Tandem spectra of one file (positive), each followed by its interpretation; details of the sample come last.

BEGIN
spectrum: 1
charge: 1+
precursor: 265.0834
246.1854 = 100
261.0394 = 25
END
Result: Ion formula C15H14NaO3+; adduct and structure open. This ion alone may not settle the call. Observed at 207 s.

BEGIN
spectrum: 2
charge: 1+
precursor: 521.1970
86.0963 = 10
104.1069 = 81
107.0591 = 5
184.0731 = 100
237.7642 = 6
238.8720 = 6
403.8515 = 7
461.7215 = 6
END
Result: Ranked ion formulas (unconfirmed): C21H33N2O13+ (score 0.52, explains 65%). Under C21H33N2O13+: fragment formulas: 104.1069 C5H14NO+, 86.0963 C5H12N+. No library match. Observed at 361 s.

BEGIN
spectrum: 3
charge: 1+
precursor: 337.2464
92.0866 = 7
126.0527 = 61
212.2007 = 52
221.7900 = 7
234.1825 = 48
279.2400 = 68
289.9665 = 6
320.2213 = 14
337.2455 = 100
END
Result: [M+Na]+ of C17H34N2O3, probably 2-[3-(decanoylamino)propyl-dimethylazaniumyl]acetate, CCCCCCCCCC(=O)NCCC[N+](C)(C)CC(=O)[O-]. Observed at 252 s.
Assigned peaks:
  337.2455 C17H34N2NaO3+ (precursor)
  279.2400 C15H32N2NaO+ (*[N+](C)(C)CCCNC(=O)CCCCCCCCC)
  234.1825 C13H25NNaO+ loss of C4H9NO2
  212.2007 C13H26NO+ (*CCCNC(=O)CCCCCCCCC)
  126.0527 C4H9NNaO2+
Ranked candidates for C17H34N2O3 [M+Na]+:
  2-[3-(decanoylamino)propyl-dimethylazaniumyl]acetate, CCCCCCCCCC(=O)NCCC[N+](C)(C)CC(=O)[O-] (71%)
  something else (29%)

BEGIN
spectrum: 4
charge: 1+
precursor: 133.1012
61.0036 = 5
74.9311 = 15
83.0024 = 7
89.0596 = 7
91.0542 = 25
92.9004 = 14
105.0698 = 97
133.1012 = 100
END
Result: Ion formula C10H13+; adduct and structure open. This scan alone may not settle the call. Observed at 225 s.
Assigned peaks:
  133.1012 C10H13+ (precursor)
  105.0698 C8H9+ loss of C2H4
  91.0542 C7H7+ loss of C3H6
Ranked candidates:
  4-tert-Butylphenol, CC(C)(C)c1ccc(O)cc1 as [M+H-H2O]+ (16%)
  Cuminyl alcohol, CC(C)c1ccc(CO)cc1 as [M+H-H2O]+ (5%)
  2-Methyl-1-phenylpropan-2-ol, CC(C)(O)Cc1ccccc1 as [M+H-H2O]+ (5%)
  Dicyclopentadiene, C1=CC2C3C=CC(C3)C2C1 as [M+H]+ (4%)
  something else (70%)

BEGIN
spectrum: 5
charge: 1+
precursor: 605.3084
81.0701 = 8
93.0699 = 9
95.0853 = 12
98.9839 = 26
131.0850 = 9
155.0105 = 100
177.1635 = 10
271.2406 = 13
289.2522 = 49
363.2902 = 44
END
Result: Best ion formula, uncertain: C29H50O11P+. Observed at 364 s.
Assigned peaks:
  363.2902 C23H39O3+
  289.2522 C20H33O+
  177.1635 C13H21+
  155.0105 C3H8O5P+
  131.0850 C10H11+
  98.9839 H4O4P+
  95.0853 C7H11+
  93.0699 C7H9+
  81.0701 C6H9+

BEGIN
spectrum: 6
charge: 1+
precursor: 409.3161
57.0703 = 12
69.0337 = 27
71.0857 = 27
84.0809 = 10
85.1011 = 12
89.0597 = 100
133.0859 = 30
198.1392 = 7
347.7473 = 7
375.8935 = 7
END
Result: Fragments with one fitting formula: 133.0859 C6H13O3+, 89.0597 C4H9O2+, 85.1011 C6H13+, 84.0809 C5H10N+, 71.0857 C5H11+, 69.0337 C4H5O+, 57.0703 C4H9+. Commonly read as 133.0859 (polyethylene glycol unit), 89.0597 (polyethylene glycol unit), though other structures fit. No confident formula. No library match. Observed at 355 s.

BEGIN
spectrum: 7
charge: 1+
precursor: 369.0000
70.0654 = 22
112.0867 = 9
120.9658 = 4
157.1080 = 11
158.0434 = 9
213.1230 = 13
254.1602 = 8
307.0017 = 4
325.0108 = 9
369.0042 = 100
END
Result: Neutral losses: CO2 to 325.0108. Fragments with one fitting formula: 157.1080 C6H13N4O+, 112.0867 C5H10N3+, 70.0654 C4H8N+. Commonly read as 70.0654 (proline immonium), though other structures fit. No confident formula. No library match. Observed at 20 s.

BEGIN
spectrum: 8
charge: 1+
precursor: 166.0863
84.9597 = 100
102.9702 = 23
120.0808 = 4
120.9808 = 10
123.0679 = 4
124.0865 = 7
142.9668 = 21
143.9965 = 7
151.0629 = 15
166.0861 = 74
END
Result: Ion formula C9H12NO2+; adduct and structure open. Some main peaks are unassigned, so the spectrum may be mixed. Observed at 238 s.

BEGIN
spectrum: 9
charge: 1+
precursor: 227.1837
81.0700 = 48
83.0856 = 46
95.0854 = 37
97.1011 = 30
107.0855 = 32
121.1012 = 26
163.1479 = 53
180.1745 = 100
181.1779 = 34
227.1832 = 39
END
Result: Ion formula C13H24NO2+; adduct and structure open. The selected precursor is its M+1 isotope peak. Observed at 259 s.

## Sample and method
Species: Mus musculus
Instrument: Q Exactive
Material: blood plasma
Setting: normal light:dark cycle
Method: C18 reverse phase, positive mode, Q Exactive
Social defeat: yes
Time: day 64
Strain: C57BL/6N
Latitude and longitude as deposited: 40.10 N, 107.25 W
Treatment: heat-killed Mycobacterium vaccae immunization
Project: ONR Primary - plasma
Tags: GNPS, sleep, metabolomics
